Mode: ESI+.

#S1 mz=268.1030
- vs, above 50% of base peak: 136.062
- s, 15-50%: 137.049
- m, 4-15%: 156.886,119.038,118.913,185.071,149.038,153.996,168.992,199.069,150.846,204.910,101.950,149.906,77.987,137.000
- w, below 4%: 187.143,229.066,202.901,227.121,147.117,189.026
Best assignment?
[M+H]+ of C10H13N5O4; a weak lead is Adenosine, Nc1ncnc2c1ncn2C1OC(CO)C(O)C1O or something close to it. Elutes at 0.8 min.
Chance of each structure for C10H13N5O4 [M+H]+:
- Adenosine, Nc1ncnc2c1ncn2C1OC(CO)C(O)C1O: 26%
- none of these: 74%
Peak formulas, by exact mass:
- 136.062 = C5H6N5+

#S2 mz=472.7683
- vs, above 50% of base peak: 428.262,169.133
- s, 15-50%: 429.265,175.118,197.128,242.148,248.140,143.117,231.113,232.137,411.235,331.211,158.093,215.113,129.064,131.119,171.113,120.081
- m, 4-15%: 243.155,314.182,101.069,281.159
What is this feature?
Low-mass fragments fit 131.119 C6H15N2O+, 120.081 C8H10N+. Elutes at 3.1 min.

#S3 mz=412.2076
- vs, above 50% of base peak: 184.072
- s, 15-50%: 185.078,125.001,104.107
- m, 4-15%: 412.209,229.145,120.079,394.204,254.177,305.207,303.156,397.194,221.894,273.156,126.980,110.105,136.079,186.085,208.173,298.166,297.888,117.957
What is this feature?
Ion formula probably C17H35NO8P+. Elutes at 3.1 min.
Chance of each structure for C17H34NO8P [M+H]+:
- CCCCCC(=O)OC(COC(=O)CC)COP(=O)([O-])OCC[N+](C)(C)C: 11%
- CCCCC(=O)OC(COC(=O)CCC)COP(=O)([O-])OCC[N+](C)(C)C (in silico): 4%
- none of these: 85%
Peak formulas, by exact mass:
- 104.107 = C5H14NO+
- 120.079 = C8H10N+
- 125.001 = C2H6O4P+
- 126.980 = CH4O5P+
- 298.166 = C15H24NO5+
- 303.156 = C11H28O7P+
- 412.209 = C17H35NO8P+ precursor

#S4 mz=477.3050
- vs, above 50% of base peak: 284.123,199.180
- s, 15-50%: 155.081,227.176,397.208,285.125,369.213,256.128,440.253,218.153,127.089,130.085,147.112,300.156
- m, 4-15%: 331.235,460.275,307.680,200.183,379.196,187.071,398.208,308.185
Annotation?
Precursor loses NH3 to 460.275. Ranked ion formulas (unconfirmed): C25H41N4O5+ 0.26. Elutes at 3.2 min.

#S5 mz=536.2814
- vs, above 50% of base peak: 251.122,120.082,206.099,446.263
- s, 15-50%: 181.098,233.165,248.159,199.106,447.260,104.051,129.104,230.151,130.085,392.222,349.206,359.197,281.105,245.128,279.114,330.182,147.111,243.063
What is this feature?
Low-mass fragments fit 147.111 C6H15N2O2+, 120.082 C8H10N+. Elutes at 3.3 min.

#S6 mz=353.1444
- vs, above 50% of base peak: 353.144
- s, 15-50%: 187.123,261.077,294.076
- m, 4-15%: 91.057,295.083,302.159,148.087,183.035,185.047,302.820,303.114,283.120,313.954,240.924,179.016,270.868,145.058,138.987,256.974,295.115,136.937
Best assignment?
The ion is C25H22P+. A better scan would help confirm this. Much of the strong signal is not assigned to this ion. Elutes at 4.6 min.

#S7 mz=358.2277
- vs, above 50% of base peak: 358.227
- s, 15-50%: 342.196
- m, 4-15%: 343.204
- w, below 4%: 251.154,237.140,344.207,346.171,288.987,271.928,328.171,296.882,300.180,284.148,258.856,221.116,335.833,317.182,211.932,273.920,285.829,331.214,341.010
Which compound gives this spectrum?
Ion formula probably C24H28N3+. Elutes at 5.3 min.
Chance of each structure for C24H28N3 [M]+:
- CNc1ccc(C(=C2C=CC(=[N+](C)C)C=C2)c2ccc(N(C)C)cc2)cc1: 30%
- none of these: 70%
Peak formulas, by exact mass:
- 237.140 = C16H17N2+
- 251.154 = C17H19N2+
- 331.214 = C23H27N2+ loss of HCN
- 342.196 = C23H24N3+ loss of CH4
- 358.227 = C24H28N3+ precursor

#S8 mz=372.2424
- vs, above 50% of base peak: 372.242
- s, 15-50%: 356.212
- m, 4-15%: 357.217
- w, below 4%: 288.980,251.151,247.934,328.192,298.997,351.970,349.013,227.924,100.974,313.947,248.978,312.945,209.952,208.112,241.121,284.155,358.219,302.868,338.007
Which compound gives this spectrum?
Ion formula probably C25H30N3+. A better scan would help confirm this. Elutes at 5.7 min.
Peak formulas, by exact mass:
- 208.112 = C15H14N+
- 356.212 = C24H26N3+ loss of CH4
- 372.242 = C25H30N3+ precursor

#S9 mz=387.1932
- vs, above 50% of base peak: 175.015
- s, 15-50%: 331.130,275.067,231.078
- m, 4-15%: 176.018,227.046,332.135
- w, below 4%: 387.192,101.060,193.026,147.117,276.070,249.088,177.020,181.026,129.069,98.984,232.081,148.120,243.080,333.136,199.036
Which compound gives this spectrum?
Ion formula probably C19H32O6P+. Elutes at 5.8 min.
Chance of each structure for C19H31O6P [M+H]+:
- CC(C)(C)c1ccc(OP2(=O)OCC(CO)(CO)CO2)c(C(C)(C)C)c1 (in silico): 18%
- none of these: 82%
Peak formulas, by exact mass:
- 175.015 = C6H8O4P+
- 227.046 = C10H12O4P+
- 231.078 = C10H16O4P+
- 275.067 = C11H16O6P+
- 331.130 = C15H24O6P+ loss of C4H8
- 387.192 = C19H32O6P+ precursor

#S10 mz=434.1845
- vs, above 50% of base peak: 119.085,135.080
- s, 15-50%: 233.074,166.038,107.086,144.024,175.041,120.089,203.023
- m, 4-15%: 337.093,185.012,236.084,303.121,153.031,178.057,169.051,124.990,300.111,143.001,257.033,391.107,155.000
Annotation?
Low-mass fragments fit 119.085 C9H11+, 107.086 C8H11+. Elutes at 5.9 min.

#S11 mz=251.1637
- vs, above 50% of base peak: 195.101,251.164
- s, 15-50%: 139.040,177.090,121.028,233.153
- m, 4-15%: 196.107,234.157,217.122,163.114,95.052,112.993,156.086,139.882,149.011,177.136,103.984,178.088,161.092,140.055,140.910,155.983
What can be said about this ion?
Likely formula C15H22O3 ([M+H]+, ion C15H23O3+). A better scan would help confirm this. Elutes at 6.0 min.
Chance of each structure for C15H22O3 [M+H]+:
- Octylparaben, CCCCCCCCOC(=O)c1ccc(O)cc1: 10%
- butyl 4-(2-methylpropoxy)benzoate, CCCCOC(=O)c1ccc(OCC(C)C)cc1: 5%
- butyl 4-butoxybenzoate, CCCCOC(=O)c1ccc(OCCCC)cc1: 4%
- none of these: 81%
Peak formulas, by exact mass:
- 121.028 = C7H5O2+
- 139.040 = C7H7O3+
- 177.090 = C11H13O2+ loss of C4H10O
- 195.101 = C11H15O3+ loss of C4H8
- 217.122 = C14H17O2+ loss of CH6O
- 233.153 = C15H21O2+ loss of H2O
- 251.164 = C15H23O3+ precursor

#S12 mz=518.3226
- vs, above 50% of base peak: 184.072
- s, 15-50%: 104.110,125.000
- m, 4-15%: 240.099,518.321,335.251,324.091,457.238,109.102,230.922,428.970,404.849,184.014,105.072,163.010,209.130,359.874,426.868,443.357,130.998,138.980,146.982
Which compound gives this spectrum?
Tentatively the lipid LPC 18:3 (C26H48NO7P, [M+H]+). Elutes at 6.1 min.
Peak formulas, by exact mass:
- 125.000 = C2H6O4P+
- 138.980 = C2H4O5P+
- 184.014 = C7H7NO3P+
- 240.099 = C8H19NO5P+
- 518.321 = C26H49NO7P+ precursor

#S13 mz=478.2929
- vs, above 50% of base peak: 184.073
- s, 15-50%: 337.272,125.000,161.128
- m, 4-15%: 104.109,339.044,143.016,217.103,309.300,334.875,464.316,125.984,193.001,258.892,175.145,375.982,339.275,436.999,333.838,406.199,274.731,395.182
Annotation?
Ion formula probably C23H45NO7P+. Elutes at 6.4 min.

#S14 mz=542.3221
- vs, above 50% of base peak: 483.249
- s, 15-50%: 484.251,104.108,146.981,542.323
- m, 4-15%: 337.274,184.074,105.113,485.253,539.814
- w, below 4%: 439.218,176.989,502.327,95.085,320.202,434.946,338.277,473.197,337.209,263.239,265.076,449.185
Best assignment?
Likely formula C26H50NO7P ([M+Na]+, ion C26H50NNaO7P+). Class: Glycerophospholipids. Elutes at 6.5 min.
Peak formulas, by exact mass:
- 104.108 = C5H14NO+
- 146.981 = C2H5NaO4P+
- 337.274 = C21H37O3+
- 483.249 = C23H41NaO7P+ loss of C3H9N

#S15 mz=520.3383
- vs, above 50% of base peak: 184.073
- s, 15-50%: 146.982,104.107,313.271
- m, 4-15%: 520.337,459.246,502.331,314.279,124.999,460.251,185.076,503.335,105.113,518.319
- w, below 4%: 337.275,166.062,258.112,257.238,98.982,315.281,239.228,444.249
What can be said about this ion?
Likely formula C26H50NO7P ([M+H]+, ion C26H51NO7P+). Class: Glycerophospholipids. Elutes at 6.6 min.
Peak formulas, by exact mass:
- 104.107 = C5H14NO+
- 124.999 = C2H6O4P+
- 313.271 = C19H37O3+
- 502.331 = C26H49NO6P+ loss of H2O
- 520.337 = C26H51NO7P+ precursor

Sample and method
Sample origin: Homo sapiens
Mass spectrometer: maXis
Preparation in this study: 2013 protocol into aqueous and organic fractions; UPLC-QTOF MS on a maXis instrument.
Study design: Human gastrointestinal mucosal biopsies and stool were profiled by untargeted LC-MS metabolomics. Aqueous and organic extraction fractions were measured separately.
Method: organic extract, maXis
Material: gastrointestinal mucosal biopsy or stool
Title: Human dataset
Tags: Human, Gastrointestinal tract
Repository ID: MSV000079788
